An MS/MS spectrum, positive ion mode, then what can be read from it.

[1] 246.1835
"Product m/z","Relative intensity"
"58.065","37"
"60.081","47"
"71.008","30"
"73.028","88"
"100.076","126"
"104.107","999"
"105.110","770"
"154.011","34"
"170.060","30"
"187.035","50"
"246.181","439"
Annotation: Low-mass fragments fit 104.107 C5H14NO+, 100.076 C5H10NO+. Possible markers: 104.107 (choline). Observed at 93 s.

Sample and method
Sample origin: Homo sapiens
Method: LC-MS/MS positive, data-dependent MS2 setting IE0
Material: cord serum
Dataset: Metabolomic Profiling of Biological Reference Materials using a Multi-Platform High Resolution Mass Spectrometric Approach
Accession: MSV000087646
